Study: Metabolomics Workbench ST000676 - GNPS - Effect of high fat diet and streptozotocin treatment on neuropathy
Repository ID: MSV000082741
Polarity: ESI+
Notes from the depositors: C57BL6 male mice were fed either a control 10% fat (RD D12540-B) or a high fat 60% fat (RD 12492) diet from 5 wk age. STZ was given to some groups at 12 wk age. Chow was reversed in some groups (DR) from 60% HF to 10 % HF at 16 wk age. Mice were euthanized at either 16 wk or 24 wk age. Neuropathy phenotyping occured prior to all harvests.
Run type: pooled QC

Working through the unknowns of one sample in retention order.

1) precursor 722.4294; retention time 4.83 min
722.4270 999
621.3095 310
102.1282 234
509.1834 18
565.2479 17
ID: Low-mass fragments fit 102.1282 C6H16N+. Ranked ion formulas (unconfirmed): C35H64NO14+ (88% of fragment height). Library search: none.

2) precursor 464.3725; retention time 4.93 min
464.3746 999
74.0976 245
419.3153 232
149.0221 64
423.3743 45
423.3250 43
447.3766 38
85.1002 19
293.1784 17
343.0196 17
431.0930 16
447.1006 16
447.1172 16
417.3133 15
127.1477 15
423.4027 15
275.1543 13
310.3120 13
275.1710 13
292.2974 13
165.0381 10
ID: Tentative composition C28H50NO4+.

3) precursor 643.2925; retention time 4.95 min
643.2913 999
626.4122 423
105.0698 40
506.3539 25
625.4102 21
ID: Ion formula C33H50NaO7P2+; adduct and structure open. Another ion of the same compound would help confirm this.

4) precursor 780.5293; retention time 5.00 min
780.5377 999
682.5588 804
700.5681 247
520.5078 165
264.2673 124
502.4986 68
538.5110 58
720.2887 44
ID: No formula scored well. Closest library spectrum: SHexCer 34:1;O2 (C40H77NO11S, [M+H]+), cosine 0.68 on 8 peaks; too weak to name it.

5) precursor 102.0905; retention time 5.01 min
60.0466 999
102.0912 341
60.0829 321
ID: Tentative composition C5H12NO+.

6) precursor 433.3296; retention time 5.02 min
433.3300 999 precursor
149.0223 322 C8H5O3+
71.0878 111
293.1752 94 C17H25O4+
85.1020 93 C6H13+
127.1492 77
141.1657 68
307.1895 58 C18H27O4+
289.1841 55
275.1585 48
167.0339 46 C8H7O4+
57.0706 44 C4H9+
416.2509 41
416.2146 27
416.3600 25
289.1685 22
275.1823 19
136.0827 16
ID: C27H45O4+; most likely C27H44O4 as [M+H]+. No structure assigned. Likely class: Benzene and substituted derivatives. A better scan would help confirm this.
Ranked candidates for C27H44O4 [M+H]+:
  2-O-decyl 1-O-nonyl benzene-1,2-dicarboxylate, CCCCCCCCCCOC(=O)c1ccccc1C(=O)OCCCCCCCCC, p=13%
  none of these, p=87%

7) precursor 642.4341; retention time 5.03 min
625.4080 999 C38H57O7+
642.4354 641 precursor
105.0698 106 C8H9+
505.3505 77 C30H49O6+
385.2911 52
ID: Tentative composition C38H60NO7+.
Ranked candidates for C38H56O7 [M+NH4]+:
  CCCCCCCCCCCCCCCC(=O)OCC(O)C1OC(c2ccc(C)cc2)OC2COC(c3ccc(C)cc3)OC21 (in silico), p=10%
  none of these, p=90%

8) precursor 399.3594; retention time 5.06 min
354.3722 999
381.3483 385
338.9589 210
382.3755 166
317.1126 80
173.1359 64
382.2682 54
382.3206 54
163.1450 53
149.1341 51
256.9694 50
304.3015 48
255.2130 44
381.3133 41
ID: Tentative composition C28H47O+. A better scan would help confirm this.

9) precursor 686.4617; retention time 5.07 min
391.2840 999 C24H39O4+
149.0221 368 C8H5O3+
279.1558 345
645.2976 168
205.0832 114
167.0326 104 C8H7O4+
261.1490 49 C16H21O3+
ID: Tentative composition C40H64NO8+. Another ion of the same compound would help confirm this.

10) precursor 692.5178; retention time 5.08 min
414.2673 999
577.5198 840
413.2652 686 C19H42O7P+
301.1413 370
692.5153 359 precursor
302.1457 237
675.4976 46 C37H72O8P+
ID: Tentative composition C37H75NO8P+. Likely class: Glycerophospholipids.

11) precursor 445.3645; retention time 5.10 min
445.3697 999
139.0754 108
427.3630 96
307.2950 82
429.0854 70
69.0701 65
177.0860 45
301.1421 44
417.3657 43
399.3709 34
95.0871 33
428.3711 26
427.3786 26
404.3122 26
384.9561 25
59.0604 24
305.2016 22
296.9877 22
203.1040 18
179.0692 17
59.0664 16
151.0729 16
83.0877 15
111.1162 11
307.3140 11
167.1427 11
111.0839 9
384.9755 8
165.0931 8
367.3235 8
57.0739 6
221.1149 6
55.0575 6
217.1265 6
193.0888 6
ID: Ion formula C29H49O3+; adduct and structure open. A better scan would help confirm this.

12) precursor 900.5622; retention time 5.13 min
623.5015 999
900.5591 258 precursor
883.5325 204 C47H80O13P+
ID: C47H83NO13P+; most likely C47H79O13P as [M+NH4]+. No structure assigned. Likely class: Glycerophospholipids.

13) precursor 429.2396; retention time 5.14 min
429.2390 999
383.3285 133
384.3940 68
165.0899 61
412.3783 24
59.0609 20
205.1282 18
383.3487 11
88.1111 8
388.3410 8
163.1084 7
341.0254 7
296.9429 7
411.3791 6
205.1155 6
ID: Tentative composition C24H38KO4+. Another ion of the same compound would help confirm this.

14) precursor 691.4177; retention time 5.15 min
413.2646 999 C24H38NaO4+
691.4175 521 precursor
301.1412 310
ID: Tentative composition C40H60NaO8+.

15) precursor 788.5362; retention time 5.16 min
603.5394 999
184.0718 585 C5H15NO4P+
708.5861 281
599.5047 229 C39H67O4+
708.5588 126
770.6019 91
770.6336 82
590.5255 60
771.5344 46
728.3964 41
ID: Tentative composition C42H79NO10P+. A better scan would help confirm this.

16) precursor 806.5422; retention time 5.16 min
806.5421 999 precursor
708.5732 805 C42H78NO7+
726.5893 237 C42H80NO8+
546.5256 179 C36H68NO2+
262.2528 107 C18H32N+
528.5089 63
726.5189 52 C37H76NO10S+
ID: A weak lead: SHexCer 36:2;O2, C42H79NO11S, [M+H]+.
